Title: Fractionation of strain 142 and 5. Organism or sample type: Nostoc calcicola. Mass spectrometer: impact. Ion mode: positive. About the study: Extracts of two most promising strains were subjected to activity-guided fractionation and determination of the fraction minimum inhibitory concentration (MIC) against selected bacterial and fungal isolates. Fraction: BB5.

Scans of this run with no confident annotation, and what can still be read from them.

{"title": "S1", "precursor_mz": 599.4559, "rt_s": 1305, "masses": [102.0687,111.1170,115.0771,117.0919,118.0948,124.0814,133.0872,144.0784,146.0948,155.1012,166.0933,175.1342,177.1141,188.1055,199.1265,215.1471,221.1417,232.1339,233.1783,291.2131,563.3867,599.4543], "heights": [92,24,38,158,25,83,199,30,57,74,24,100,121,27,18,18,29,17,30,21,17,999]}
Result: By mass alone: 111.1170 C8H15+. No formula scored well. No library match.

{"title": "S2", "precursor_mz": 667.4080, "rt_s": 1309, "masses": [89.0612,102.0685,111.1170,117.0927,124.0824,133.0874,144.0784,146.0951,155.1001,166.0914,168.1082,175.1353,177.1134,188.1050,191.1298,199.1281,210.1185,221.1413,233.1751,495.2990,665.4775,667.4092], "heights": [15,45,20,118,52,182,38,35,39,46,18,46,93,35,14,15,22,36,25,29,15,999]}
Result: By mass alone: 111.1170 C8H15+, 89.0612 C4H9O2+. No formula scored well. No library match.

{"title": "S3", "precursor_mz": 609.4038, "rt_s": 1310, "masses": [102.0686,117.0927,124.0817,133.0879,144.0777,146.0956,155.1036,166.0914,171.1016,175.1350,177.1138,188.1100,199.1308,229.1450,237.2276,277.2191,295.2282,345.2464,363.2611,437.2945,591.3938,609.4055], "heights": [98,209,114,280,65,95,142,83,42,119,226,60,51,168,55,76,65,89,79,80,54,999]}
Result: Losses from the precursor: H2O to 591.3938. No formula scored well. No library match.

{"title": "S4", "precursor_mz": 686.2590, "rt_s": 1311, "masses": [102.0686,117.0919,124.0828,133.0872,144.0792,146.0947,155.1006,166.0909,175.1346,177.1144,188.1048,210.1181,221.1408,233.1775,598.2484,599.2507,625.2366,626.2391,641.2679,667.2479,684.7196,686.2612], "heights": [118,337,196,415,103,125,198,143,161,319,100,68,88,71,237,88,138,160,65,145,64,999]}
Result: Losses from the precursor: C2H4O2 to 626.2391. No formula scored well. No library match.

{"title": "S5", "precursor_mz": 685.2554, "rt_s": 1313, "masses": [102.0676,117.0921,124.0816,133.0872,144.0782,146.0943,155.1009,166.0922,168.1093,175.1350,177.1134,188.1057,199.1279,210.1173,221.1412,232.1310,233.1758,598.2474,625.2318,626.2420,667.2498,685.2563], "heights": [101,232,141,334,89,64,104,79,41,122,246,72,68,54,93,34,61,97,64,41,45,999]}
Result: Losses from the precursor: H2O to 667.2498, C2H4O2 to 625.2318. No formula scored well. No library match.

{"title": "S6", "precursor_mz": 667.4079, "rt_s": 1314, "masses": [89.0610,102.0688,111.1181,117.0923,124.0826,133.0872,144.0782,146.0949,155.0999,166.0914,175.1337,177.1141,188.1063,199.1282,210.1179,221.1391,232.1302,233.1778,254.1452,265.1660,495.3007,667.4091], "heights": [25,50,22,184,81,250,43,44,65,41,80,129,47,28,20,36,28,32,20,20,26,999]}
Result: By mass alone: 111.1181 C8H15+, 89.0610 C4H9O2+. No formula scored well. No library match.

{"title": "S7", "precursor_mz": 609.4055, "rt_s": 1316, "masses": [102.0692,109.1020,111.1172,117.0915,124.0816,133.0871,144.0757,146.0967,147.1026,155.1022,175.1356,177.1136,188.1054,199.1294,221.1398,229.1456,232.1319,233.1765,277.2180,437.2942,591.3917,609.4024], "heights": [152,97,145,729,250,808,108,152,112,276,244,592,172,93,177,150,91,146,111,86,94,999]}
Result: Losses from the precursor: H2O to 591.3917. By mass alone: 111.1172 C8H15+. No formula scored well. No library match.

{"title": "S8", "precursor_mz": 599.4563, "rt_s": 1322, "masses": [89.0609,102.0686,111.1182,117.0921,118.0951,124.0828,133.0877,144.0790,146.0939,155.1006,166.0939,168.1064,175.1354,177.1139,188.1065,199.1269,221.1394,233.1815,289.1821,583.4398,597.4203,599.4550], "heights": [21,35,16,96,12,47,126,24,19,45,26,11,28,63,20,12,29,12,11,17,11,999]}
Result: By mass alone: 111.1182 C8H15+, 89.0609 C4H9O2+. Often a marker: 89.0609 (polyethylene glycol unit); isomers are possible. No formula scored well. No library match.

{"title": "S9", "precursor_mz": 585.4548, "rt_s": 1324, "masses": [89.0611,102.0689,111.1189,117.0918,124.0827,133.0880,144.0793,146.0963,155.1011,175.1360,177.1133,179.1440,188.1060,199.1275,221.1410,259.2072,273.1879,277.2223,311.2596,583.4009,583.4392,585.4552], "heights": [82,253,95,563,350,812,89,142,222,199,364,81,104,101,83,79,95,92,106,114,223,999], "annotation": ["","","C8H15+","C6H13O2+","","","","","","","","C12H19O+","","","","C18H27O+","C18H25O2+","","C19H35O3+","","","precursor"]}
Result: Ion formula probably C37H61O5+.

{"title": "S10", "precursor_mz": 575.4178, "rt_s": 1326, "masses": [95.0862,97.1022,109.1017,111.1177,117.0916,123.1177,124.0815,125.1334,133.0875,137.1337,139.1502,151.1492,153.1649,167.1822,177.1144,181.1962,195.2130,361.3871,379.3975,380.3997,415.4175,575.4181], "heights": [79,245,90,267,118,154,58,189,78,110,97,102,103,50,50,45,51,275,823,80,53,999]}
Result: By mass alone: 167.1822 C12H23+, 153.1649 C11H21+, 139.1502 C10H19+, 125.1334 C9H17+, 111.1177 C8H15+, 97.1022 C7H13+. Tentative formulas, best first: C31H59O9+ 0.43; C35H59O4S+ 0.23. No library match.

{"title": "S11", "precursor_mz": 625.2697, "rt_s": 1329, "masses": [89.0600,102.0696,117.0922,124.0813,133.0871,144.0781,146.0962,147.1023,155.1003,166.0906,168.1081,175.1339,177.1140,188.1046,199.1245,221.1396,232.1307,233.1771,311.2611,623.2567,623.4216,625.2691], "heights": [182,212,597,218,653,150,210,88,237,166,86,404,422,161,115,139,86,106,97,145,131,999], "annotation": ["","","C6H13O2+","","","","C10H12N+","","","","","","","C7H14N3O3+","","","C9H18N3O4+","","","","","precursor"]}
Result: Ion formula probably C35H37N4O7+. This scan alone may not settle the call. Estimated probability 0.59.

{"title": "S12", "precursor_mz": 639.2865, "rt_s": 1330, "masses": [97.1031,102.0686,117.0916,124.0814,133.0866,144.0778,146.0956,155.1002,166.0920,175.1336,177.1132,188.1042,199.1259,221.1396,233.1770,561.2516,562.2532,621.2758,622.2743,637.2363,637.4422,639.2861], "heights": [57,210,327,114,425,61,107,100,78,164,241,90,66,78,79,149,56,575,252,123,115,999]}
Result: Losses from the precursor: H2O to 621.2758. By mass alone: 97.1031 C7H13+. Tentative formulas, best first: C28H48O14P+ 0.41. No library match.

{"title": "S13", "precursor_mz": 575.4170, "rt_s": 1339, "masses": [95.0859,97.1019,102.0679,109.1020,111.1177,117.0928,123.1177,125.1334,133.0873,137.1333,139.1496,151.1495,153.1645,165.1656,167.1807,175.1336,177.1124,361.3860,379.3963,380.4004,415.4170,575.4174], "heights": [68,201,58,126,267,104,115,190,85,120,132,72,79,44,53,47,45,272,750,73,47,999], "annotation": ["C7H11+","C7H13+","","C8H13+","C8H15+","C6H13O2+","C9H15+","C9H17+","","C10H17+","C10H19+","C11H19+","C11H21+","C12H21+","C12H23+","","","","C26H51O+","","C26H55O3+","precursor"]}
Result: Ion formula probably C29H60NaO9+. This ion alone may not settle the call. Estimated probability 0.60.

{"title": "S14", "precursor_mz": 585.4549, "rt_s": 1341, "masses": [102.0688,117.0910,121.1016,124.0824,133.0866,145.1018,146.0931,155.1010,166.0897,175.1347,177.1152,237.2237,257.1908,275.2018,277.2177,311.2604,331.2312,567.4473,583.4000,583.4384,583.8917,585.4537], "heights": [134,201,75,131,329,105,72,106,86,112,219,89,263,137,85,313,216,82,109,134,93,999], "annotation": ["","C6H13O2+","C9H13+","","","C11H13+","","","","","","C16H29O+","C18H25O+","C18H27O2+","C18H29O2+","C19H35O3+","C21H31O3+","C37H59O4+ loss of H2O","","","","precursor"]}
Result: Ion formula probably C37H61O5+.

{"title": "S15", "precursor_mz": 585.4564, "rt_s": 1346, "masses": [102.0677,117.0918,124.0821,133.0867,135.1200,145.1012,155.1000,159.1186,175.1363,177.1131,257.1930,258.1980,273.1897,275.2028,311.2605,331.2285,335.2613,567.4507,583.3985,583.4337,583.9006,585.4567], "heights": [75,123,63,243,73,107,62,89,61,162,225,66,64,117,341,161,87,70,86,75,124,999], "annotation": ["","C6H13O2+","","","","C11H13+","","C12H15+","","","C18H25O+","","C18H25O2+","C18H27O2+","C19H35O3+","C21H31O3+","C21H35O3+","C37H59O4+ loss of H2O","","","","precursor"]}
Result: Ion formula probably C37H61O5+.

{"title": "S16", "precursor_mz": 619.4633, "rt_s": 1347, "masses": [97.0654,102.0681,117.0916,124.0818,133.0868,155.1004,166.0913,177.1139,188.1061,217.1609,273.1883,289.1830,291.1987,311.2606,312.2629,313.2770,347.2247,365.2362,505.3926,583.4395,601.4515,602.4526], "heights": [154,134,253,150,397,209,186,267,138,263,536,153,274,999,224,149,177,272,160,130,454,148], "annotation": ["C6H9O+","","C6H13O2+","","","","","","","C15H21O+","C18H25O2+","C18H25O3+","C18H27O3+","C19H35O3+","","C19H37O3+","C21H31O4+","C21H33O5+","C31H53O5+","C37H59O5+ loss of 2 H2O","C37H61O6+ loss of H2O",""]}
Result: Ion formula probably C37H63O7+. Estimated probability 0.56.

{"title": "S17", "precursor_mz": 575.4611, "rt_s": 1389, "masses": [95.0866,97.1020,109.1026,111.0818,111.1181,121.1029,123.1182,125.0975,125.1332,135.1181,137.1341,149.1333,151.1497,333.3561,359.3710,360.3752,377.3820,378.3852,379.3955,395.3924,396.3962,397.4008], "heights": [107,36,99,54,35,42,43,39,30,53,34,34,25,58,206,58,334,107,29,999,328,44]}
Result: By mass alone: 109.1026 C8H13+, 95.0866 C7H11+. Tentative formulas, best first: C38H59N2O2+ 0.12. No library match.

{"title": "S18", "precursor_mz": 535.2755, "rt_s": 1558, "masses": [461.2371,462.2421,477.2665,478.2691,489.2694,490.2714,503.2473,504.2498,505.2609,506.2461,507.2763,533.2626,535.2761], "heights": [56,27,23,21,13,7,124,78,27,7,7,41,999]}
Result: Losses from the precursor: CH4O to 503.2473, CH2O2 to 489.2694. No formula scored well. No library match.

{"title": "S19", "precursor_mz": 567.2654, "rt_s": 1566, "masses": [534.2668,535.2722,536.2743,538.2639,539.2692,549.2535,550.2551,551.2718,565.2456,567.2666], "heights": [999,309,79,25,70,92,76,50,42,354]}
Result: Tentative formulas, best first: C32H39O9+ 0.68; C25H44O12P+ 0.15. If right, neutral C32H38O9, [M+H]+. Assuming C32H39O9+: fragment formulas: 549.2535 C32H37O8+, 539.2692 C31H39O8+. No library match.

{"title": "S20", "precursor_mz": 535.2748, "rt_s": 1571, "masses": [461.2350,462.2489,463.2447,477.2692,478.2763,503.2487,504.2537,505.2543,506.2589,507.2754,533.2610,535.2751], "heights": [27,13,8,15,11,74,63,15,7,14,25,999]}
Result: Losses from the precursor: CH4O to 503.2487. No formula scored well. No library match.

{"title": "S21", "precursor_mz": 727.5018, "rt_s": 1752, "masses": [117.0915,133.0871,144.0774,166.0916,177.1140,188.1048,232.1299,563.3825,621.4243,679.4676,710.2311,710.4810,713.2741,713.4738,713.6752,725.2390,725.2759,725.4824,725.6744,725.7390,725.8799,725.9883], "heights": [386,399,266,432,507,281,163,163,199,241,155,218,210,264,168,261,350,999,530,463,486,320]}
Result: Losses from the precursor: NH3 to 710.4810. No formula scored well. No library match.

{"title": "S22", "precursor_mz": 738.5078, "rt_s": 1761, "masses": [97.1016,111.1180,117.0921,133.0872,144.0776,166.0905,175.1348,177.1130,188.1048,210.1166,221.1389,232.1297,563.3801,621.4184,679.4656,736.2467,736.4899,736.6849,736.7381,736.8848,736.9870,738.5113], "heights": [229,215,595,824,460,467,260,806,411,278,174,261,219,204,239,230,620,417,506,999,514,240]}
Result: By mass alone: 111.1180 C8H15+, 97.1016 C7H13+. No formula scored well. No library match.
